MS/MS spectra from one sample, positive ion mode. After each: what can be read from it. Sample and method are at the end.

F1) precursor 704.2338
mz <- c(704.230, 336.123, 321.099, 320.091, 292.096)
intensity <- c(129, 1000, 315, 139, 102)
Tentative formulas, best first: C34H39FNO14+ (100% of fragment height); C37H38NO13+ (94% of fragment height). Assuming C34H39FNO14+: assigned ions: 336.123 C20H18NO4+, 320.091 C19H14NO4+, 292.096 C18H14NO3+. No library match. Collision energy 27.5.

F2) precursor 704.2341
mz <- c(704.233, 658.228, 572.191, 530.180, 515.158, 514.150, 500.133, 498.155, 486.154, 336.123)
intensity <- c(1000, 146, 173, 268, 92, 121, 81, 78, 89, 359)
Precursor loses CH2O2 to 658.228, C5H8O4 to 572.191. Tentative formulas, best first: C37H38NO13+ (90% of fragment height). If right, neutral C37H37NO13, [M+H]+. Assuming C37H38NO13+: assigned ions: 658.228 C36H36NO11+, 572.191 C32H30NO9+, 530.180 C30H28NO8+, 514.150 C29H24NO8+, 500.133 C28H22NO8+, 498.155 C29H24NO7+, 486.154 C28H24NO7+, 336.123 C20H18NO4+. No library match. Collision energy 27.5.

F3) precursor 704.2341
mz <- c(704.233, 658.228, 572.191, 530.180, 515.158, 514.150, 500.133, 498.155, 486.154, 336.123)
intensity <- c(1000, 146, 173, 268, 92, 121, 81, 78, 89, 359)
Precursor loses CH2O2 to 658.228, C5H8O4 to 572.191. Tentative formulas, best first: C37H38NO13+ (90% of fragment height). If right, neutral C37H37NO13, [M+H]+. Assuming C37H38NO13+: fragments: 658.228 C36H36NO11+, 572.191 C32H30NO9+, 530.180 C30H28NO8+, 514.150 C29H24NO8+, 500.133 C28H22NO8+, 498.155 C29H24NO7+, 486.154 C28H24NO7+, 336.123 C20H18NO4+. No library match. Collision energy 27.5.

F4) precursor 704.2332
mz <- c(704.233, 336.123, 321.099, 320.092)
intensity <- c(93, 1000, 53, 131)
Tentative formulas, best first: C37H38NO13+ (100% of fragment height). Assuming C37H38NO13+: assigned ions: 336.123 C20H18NO4+, 320.092 C19H14NO4+. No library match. Collision energy 27.5.

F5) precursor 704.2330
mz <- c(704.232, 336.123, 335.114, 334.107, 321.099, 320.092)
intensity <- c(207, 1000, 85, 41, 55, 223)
Tentative formulas, best first: C37H38NO13+ (100% of fragment height). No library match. Collision energy 27.5.

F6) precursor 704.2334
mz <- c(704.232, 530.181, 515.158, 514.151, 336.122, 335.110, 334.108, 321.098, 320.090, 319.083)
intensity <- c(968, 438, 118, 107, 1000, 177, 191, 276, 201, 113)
Formula: undetermined. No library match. Collision energy 27.5.

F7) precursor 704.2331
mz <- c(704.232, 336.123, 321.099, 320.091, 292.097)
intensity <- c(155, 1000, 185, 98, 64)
Tentative formulas, best first: C37H38NO13+ (100% of fragment height). Assuming C37H38NO13+: assigned ions: 336.123 C20H18NO4+, 320.091 C19H14NO4+, 292.097 C18H14NO3+. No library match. Collision energy 27.5.

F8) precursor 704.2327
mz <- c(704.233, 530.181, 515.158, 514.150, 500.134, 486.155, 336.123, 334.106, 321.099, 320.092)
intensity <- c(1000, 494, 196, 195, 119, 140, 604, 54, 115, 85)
Tentative formulas, best first: C35H39NNaO13+ (100% of fragment height). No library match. Collision energy 27.5.

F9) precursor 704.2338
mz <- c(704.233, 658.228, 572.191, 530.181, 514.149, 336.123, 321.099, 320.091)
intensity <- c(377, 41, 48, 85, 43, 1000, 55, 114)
Tentative formulas, best first: C37H38NO13+ (96% of fragment height). If right, neutral C37H37NO13, [M+H]+. Assuming C37H38NO13+: main product ions: 658.228 C36H36NO11+, 572.191 C32H30NO9+, 530.181 C30H28NO8+, 514.149 C29H24NO8+, 336.123 C20H18NO4+, 320.091 C19H14NO4+. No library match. Collision energy 27.5.

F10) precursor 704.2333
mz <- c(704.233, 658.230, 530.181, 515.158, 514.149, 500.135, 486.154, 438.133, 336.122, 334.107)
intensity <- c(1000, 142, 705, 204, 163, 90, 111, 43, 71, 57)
Precursor loses CH2O2 to 658.230. Tentative formulas, best first: C37H38NO13+ (93% of fragment height). If right, neutral C37H37NO13, [M+H]+. Assuming C37H38NO13+: fragments: 658.230 C36H36NO11+, 530.181 C30H28NO8+, 514.149 C29H24NO8+, 500.135 C28H22NO8+, 486.154 C28H24NO7+, 438.133 C27H20NO5+, 336.122 C20H18NO4+, 334.107 C20H16NO4+. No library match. Collision energy 27.5.

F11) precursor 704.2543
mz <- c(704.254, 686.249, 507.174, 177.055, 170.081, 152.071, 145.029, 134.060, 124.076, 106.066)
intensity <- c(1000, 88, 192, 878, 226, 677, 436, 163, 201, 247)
Tentative formulas, best first: C34H42NO15+ (96% of fragment height). Assuming C34H42NO15+: assigned ions: 177.055 C10H9O3+, 170.081 C8H12NO3+, 152.071 C8H10NO2+, 145.029 C9H5O2+. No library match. Collision energy 27.5.

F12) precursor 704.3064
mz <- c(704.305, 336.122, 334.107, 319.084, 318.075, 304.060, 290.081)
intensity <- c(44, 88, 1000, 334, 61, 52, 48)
Tentative formulas, best first: C39H46NO11+ (91% of fragment height). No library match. Collision energy 27.5.

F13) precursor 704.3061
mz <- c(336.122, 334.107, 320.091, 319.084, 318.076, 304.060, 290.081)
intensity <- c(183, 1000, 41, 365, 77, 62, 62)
Tentative formulas, best first: C39H46NO11+ (95% of fragment height). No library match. Collision energy 27.5.

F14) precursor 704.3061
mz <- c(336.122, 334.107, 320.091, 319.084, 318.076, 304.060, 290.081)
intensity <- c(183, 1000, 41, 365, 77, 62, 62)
Tentative formulas, best first: C39H46NO11+ (95% of fragment height). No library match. Collision energy 27.5.

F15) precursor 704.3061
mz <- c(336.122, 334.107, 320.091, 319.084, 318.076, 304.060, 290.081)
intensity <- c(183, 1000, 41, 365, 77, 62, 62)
Tentative formulas, best first: C39H46NO11+ (95% of fragment height). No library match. Collision energy 27.5.

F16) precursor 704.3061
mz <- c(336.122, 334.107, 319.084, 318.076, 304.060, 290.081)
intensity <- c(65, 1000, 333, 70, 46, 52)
Tentative formulas, best first: C39H46NO11+ (96% of fragment height); C37H47NNaO11+ (100% of fragment height). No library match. Collision energy 27.5.

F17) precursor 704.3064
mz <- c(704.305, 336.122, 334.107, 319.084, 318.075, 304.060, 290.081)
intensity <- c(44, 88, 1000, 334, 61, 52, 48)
Tentative formulas, best first: C39H46NO11+ (91% of fragment height). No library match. Collision energy 27.5.

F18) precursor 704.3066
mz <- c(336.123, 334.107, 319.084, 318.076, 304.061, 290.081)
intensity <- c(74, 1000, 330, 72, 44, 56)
Tentative formulas, best first: C39H46NO11+ (96% of fragment height). If right, neutral C39H45NO11, [M+H]+. Assuming C39H46NO11+: assigned ions: 336.123 C20H18NO4+, 334.107 C20H16NO4+, 318.076 C19H12NO4+, 304.061 C18H10NO4+, 290.081 C18H12NO3+. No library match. Collision energy 27.5.

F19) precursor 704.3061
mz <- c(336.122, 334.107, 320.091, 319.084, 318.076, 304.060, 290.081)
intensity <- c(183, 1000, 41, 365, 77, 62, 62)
Tentative formulas, best first: C39H46NO11+ (95% of fragment height). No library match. Collision energy 27.5.

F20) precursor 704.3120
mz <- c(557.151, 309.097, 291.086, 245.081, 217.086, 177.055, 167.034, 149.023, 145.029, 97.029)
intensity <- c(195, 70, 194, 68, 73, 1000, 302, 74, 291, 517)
ion <- c(NA, "C15H17O7+", "C15H15O6+", "C14H13O4+", "C13H13O3+", "C10H9O3+", "C8H7O4+", "C8H5O3+", "C9H5O2+", "C5H5O2+")
Best ion formula, uncertain: C32H50NO16+. Collision energy 27.5.

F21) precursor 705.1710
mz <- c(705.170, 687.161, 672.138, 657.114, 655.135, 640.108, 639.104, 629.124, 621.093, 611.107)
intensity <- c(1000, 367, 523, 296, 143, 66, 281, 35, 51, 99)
Precursor loses H2O to 687.161. Tentative formulas, best first: C27H31F2N4O16+ (98% of fragment height); C28H35FN2O16P+ (98% of fragment height). If right, neutral C27H30F2N4O16, [M+H]+. Assuming C27H31F2N4O16+: main product ions: 687.161 C27H29F2N4O15+, 657.114 C25H23F2N4O15+, 655.135 C26H25F2N4O14+, 639.104 C25H21F2N4O14+, 629.124 C25H26FN2O16+, 621.093 C25H19F2N4O13+, 611.107 C24H21F2N4O13+. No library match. Collision energy 27.5.

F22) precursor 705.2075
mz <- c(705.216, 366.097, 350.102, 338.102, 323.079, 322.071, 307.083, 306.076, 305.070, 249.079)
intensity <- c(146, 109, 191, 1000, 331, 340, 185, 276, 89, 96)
ion <- c("C39H33N2O11+ (precursor)", "C20H16NO6+", "C20H16NO5+", "C19H16NO5+", "C18H13NO5+•", "C18H12NO5+", "C18H13NO4+•", "C18H12NO4+", NA, NA)
Ion C39H33N2O11+, likely [M+H]+ of C39H32N2O11; structure open. Collision energy 27.5.

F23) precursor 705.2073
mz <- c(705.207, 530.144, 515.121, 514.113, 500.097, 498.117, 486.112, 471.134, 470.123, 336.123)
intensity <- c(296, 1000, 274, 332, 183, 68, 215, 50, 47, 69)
Tentative formulas, best first: C39H33N2O11+ (93% of fragment height). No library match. Collision energy 27.5.

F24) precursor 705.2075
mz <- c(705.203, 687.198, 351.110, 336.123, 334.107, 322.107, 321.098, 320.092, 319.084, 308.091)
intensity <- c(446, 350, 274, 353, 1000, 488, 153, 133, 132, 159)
ion <- c("C39H33N2O11+ (precursor)", "C39H31N2O10+ (loss of H2O)", "C20H17NO5+•", "C20H18NO4+", "C20H16NO4+", "C19H16NO4+", "C16H17O7+", "C19H14NO4+", "C19H13NO4+•", "C15H16O7+•")
Best ion formula, uncertain: C39H33N2O11+. Collision energy 27.5.

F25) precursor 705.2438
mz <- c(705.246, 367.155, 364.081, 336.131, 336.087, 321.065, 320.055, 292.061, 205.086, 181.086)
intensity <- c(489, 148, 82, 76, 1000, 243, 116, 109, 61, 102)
Tentative formulas, best first: C40H37N2O10+ (98% of fragment height). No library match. Collision energy 27.5.

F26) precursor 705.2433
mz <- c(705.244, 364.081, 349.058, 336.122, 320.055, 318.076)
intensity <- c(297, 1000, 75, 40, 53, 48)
Tentative formulas, best first: C40H37N2O10+ (100% of fragment height). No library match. Collision energy 27.5.

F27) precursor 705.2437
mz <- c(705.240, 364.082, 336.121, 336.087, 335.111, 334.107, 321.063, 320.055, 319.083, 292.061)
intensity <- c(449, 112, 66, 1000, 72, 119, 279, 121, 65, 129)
Tentative formulas, best first: C40H37N2O10+ (94% of fragment height). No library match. Collision energy 27.5.

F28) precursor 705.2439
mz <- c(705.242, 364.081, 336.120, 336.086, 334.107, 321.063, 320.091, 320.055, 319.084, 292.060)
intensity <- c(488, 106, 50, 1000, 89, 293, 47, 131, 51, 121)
Tentative formulas, best first: C40H37N2O10+ (97% of fragment height). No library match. Collision energy 27.5.

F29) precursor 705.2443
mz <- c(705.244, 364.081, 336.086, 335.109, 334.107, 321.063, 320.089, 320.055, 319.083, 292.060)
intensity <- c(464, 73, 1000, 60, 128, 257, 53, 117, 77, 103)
Tentative formulas, best first: C40H37N2O10+ (95% of fragment height). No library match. Collision energy 27.5.

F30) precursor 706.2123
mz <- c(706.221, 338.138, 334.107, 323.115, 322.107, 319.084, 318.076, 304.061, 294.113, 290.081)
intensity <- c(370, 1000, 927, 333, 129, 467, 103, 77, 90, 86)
Tentative formulas, best first: C36H36NO14+ (100% of fragment height). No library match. Collision energy 27.5.

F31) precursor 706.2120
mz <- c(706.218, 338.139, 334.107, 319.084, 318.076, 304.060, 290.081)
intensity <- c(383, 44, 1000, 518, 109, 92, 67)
Tentative formulas, best first: C36H36NO14+ (96% of fragment height). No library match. Collision energy 27.5.

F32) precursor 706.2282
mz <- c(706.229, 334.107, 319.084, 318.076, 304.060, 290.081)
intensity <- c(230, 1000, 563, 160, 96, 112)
Tentative formulas, best first: C40H36NO11+ (100% of fragment height). If right, neutral C40H35NO11, [M+H]+. Assuming C40H36NO11+: assigned ions: 334.107 C20H16NO4+, 318.076 C19H12NO4+, 304.060 C18H10NO4+, 290.081 C18H12NO3+. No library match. Collision energy 27.5.

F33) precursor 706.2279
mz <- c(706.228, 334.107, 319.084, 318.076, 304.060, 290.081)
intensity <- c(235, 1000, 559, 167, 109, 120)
Tentative formulas, best first: C40H36NO11+ (94% of fragment height); C38H37NNaO11+ (100% of fragment height). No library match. Collision energy 27.5.

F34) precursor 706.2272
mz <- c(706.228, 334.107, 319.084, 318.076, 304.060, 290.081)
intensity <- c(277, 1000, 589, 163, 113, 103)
Tentative formulas, best first: C40H36NO11+ (100% of fragment height). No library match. Collision energy 27.5.

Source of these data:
Source given for the study: Coptis chinensis
MS platform: Q Exactive
Data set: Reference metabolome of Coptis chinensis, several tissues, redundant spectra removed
